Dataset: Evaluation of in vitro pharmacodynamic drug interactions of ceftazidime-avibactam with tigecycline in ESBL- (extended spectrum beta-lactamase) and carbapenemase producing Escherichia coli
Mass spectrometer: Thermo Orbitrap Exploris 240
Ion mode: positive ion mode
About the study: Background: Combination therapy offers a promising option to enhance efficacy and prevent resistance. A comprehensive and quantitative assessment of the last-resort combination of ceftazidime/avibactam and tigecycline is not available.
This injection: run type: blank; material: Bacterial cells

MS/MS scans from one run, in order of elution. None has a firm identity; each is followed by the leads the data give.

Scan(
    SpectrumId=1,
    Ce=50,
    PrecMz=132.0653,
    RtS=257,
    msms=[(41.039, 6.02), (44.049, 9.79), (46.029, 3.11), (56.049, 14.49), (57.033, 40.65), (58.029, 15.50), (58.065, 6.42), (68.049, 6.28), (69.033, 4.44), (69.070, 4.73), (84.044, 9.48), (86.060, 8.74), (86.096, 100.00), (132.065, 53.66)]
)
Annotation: Neutral losses: C2H5NO2 to 57.033. Fragments: 58.029 C2H4NO+, 57.033 C3H5O+, 56.049 C3H6N+, 44.049 C2H6N+. The ion is C5H10NO3+. The spectrum may be mixed.

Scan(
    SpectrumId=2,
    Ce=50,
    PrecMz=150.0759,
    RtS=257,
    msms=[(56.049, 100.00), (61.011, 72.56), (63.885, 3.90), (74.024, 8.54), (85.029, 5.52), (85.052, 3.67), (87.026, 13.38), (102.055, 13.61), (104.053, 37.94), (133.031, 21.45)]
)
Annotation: Ion C5H12NO4+, likely [M+H]+ of C5H11NO4; structure open. Much of the strong signal is not assigned to this ion. The spectrum may be mixed.

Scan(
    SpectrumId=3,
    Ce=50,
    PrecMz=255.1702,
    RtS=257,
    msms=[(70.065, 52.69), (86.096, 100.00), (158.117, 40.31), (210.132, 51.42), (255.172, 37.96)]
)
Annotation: Assigned ions: 158.117 C8H16NO2+, 86.096 C5H12N+, 70.065 C4H8N+. Best ion formula, uncertain: C13H23N2O3+.

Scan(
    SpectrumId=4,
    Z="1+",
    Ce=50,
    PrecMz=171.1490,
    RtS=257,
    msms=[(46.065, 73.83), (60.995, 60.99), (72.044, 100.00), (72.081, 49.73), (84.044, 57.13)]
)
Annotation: Assigned ions: 72.044 C3H6NO+, 46.065 C2H8N+. Ion C9H19N2O+, likely [M+H]+ of C9H18N2O; structure open. The spectrum may be mixed.

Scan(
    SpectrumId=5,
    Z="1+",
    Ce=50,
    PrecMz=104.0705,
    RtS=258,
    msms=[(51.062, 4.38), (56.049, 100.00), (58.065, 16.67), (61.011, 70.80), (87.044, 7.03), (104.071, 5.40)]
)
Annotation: Neutral losses: CH2O2 to 58.065. Fragment formulas: 87.044 C4H7O2+, 58.065 C3H8N+, 56.049 C3H6N+. Ion C4H10NO2+, likely [M+H]+ of C4H9NO2; structure open.
Candidates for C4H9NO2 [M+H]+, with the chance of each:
0.11 (3-aminooxetan-3-yl)methanol, NC1(CO)COC1
0.89 not listed

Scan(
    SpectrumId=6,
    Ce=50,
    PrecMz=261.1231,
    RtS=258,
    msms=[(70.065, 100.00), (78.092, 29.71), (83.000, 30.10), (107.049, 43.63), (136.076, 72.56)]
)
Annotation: Assigned ions: 136.076 C8H10NO+, 107.049 C7H7O+, 70.065 C4H8N+. Tentatively cyclo(tyrosyl-prolyl), O=C1NC(Cc2ccc(O)cc2)C(=O)N2CCCC12 or a related isomer (C14H16N2O3, [M+H]+).
Candidates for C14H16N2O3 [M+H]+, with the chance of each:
0.32 cyclo(tyrosyl-prolyl), O=C1NC(Cc2ccc(O)cc2)C(=O)N2CCCC12
0.68 not listed

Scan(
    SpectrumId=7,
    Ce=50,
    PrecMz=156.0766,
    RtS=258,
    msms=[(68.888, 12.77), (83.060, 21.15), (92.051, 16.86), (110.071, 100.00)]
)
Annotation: Neutral losses: CH2O2 to 110.071. Fragments: 110.071 C5H8N3+, 83.060 C4H7N2+. Ion C6H10N3O2+, likely [M+H]+ of C6H9N3O2; structure open.
Candidates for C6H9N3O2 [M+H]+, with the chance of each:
0.32 histidine, NC(Cc1c[nH]cn1)C(=O)O
0.68 not listed

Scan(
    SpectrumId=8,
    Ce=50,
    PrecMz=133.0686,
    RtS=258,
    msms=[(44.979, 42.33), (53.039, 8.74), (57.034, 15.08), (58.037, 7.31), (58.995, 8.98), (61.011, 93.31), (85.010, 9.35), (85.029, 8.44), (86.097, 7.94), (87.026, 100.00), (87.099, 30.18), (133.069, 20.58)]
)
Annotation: Neutral losses: C2H6O to 87.026. The ion is C5H10NO3+. What was isolated is the M+1 isotope of that ion. The spectrum may be mixed.

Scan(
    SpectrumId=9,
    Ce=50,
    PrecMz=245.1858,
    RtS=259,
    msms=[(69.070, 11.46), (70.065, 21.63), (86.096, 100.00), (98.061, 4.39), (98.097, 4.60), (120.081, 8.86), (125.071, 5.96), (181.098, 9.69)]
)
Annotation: Assigned ions: 86.096 C5H12N+, 70.065 C4H8N+, 69.070 C5H9+. Tentatively H-Leu-Ile-OH, CCC(C)C(NC(=O)C(N)CC(C)C)C(=O)O or a related isomer (C12H24N2O3, [M+H]+).

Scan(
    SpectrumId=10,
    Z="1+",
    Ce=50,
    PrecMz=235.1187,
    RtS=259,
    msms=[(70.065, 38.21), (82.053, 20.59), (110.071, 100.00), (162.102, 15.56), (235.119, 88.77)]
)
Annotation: Assigned ions: 162.102 C9H12N3+, 110.071 C5H8N3+, 70.065 C4H8N+. [M+H]+ of C11H14N4O2, probably Cyclo(his-pro), O=C1C(Cc2cnc[nH]2)N=C(O)C2CCCN12. Likely class: Carboxylic acids and derivatives.
Candidates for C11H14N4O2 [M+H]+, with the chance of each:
0.86 Cyclo(his-pro), O=C1C(Cc2cnc[nH]2)N=C(O)C2CCCN12
0.14 not listed

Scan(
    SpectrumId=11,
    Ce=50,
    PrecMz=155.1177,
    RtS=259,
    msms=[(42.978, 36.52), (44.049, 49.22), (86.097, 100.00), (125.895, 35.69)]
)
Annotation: Assigned ions: 86.097 C5H12N+, 44.049 C2H6N+. Ion C8H15N2O+, likely [M+H]+ of C8H14N2O; structure open.

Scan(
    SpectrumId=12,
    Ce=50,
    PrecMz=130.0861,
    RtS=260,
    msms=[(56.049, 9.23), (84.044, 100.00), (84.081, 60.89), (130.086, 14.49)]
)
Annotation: Neutral losses: CH2O2 to 84.081, C2H6O to 84.044. Main product ions: 84.081 C5H10N+, 84.044 C4H6NO+, 56.049 C3H6N+. Tentatively Pipecolic acid, O=C(O)C1CCCCN1 (C6H11NO2, [M+H]+). The spectrum may be mixed.
Candidates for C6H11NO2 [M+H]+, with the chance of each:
0.69 Pipecolic acid, O=C(O)C1CCCCN1
0.31 not listed

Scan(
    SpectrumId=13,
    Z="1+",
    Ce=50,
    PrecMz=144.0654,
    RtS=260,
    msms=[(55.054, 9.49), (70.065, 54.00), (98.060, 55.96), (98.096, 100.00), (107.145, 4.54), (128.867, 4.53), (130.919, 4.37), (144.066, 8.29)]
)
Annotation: Neutral losses: CH2O2 to 98.060, C2H2O3 to 70.065. Assigned ions: 98.060 C5H8NO+, 70.065 C4H8N+, 55.054 C4H7+. Ion C6H10NO3+, likely [M+H]+ of C6H9NO3; structure open.

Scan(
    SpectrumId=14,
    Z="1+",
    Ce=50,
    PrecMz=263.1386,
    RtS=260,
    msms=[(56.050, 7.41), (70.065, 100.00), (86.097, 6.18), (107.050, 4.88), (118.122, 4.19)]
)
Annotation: Best ion formula, uncertain: C14H19N2O3+.

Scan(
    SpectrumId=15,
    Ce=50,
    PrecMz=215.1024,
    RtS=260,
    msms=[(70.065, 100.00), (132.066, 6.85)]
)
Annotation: Fragment formulas: 132.066 C5H10NO3+, 70.065 C4H8N+. Ion C9H15N2O4+, likely [M+H]+ of C9H14N2O4; structure open. Likely class: Carboxylic acids and derivatives. The spectrum may be mixed.

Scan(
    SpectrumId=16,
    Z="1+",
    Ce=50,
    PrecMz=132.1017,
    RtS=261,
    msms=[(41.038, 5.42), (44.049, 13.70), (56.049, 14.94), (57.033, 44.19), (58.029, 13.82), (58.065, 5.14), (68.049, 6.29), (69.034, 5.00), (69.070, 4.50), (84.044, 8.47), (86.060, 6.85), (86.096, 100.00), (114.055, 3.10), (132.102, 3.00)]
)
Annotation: Neutral losses: CH2O2 to 86.096. Assigned ions: 86.096 C5H12N+, 58.029 C2H4NO+, 57.033 C3H5O+, 56.049 C3H6N+. [M+H]+ of C6H13NO2; probably Leucine, CC(C)CC(N)C(=O)O or a near isomer.
Candidates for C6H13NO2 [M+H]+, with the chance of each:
0.83 Leucine, CC(C)CC(N)C(=O)O
0.17 not listed

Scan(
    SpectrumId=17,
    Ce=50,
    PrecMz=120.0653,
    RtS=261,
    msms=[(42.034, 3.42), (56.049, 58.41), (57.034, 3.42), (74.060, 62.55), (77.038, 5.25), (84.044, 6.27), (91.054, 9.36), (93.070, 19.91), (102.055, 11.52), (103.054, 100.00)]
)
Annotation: Neutral losses: H2O to 102.055, CH2O2 to 74.060, CH2O2 + H2O to 56.049. Main product ions: 102.055 C4H8NO2+, 74.060 C3H8NO+, 56.049 C3H6N+. The ion is C4H10NO3+. Likely class: Carboxylic acids and derivatives.

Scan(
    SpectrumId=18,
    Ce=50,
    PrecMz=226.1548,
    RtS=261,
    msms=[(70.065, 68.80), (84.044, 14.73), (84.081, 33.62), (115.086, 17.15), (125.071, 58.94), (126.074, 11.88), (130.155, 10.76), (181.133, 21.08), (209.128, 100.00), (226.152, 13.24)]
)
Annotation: Neutral losses: NH3 to 209.128, CH3NO to 181.133. Fragments: 209.128 C11H17N2O2+, 125.071 C6H9N2O+, 70.065 C4H8N+. Ion C11H20N3O2+, likely [M+H]+ of C11H19N3O2; structure open.
Candidates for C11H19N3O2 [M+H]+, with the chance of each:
0.30 NCCCCC1NC(=O)C2CCCN2C1=O
0.70 not listed

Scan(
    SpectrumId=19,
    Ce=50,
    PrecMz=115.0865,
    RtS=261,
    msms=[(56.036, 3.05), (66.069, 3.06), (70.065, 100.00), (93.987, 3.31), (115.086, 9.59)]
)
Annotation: Neutral losses: CH3NO to 70.065. Ion C5H11N2O+, likely [M+H]+ of C5H10N2O; structure open.
Candidates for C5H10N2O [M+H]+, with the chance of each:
0.25 prolinamide, NC(=O)C1CCCN1
0.04 3-aminopiperidin-2-one, NC1CCCNC1=O
0.71 not listed
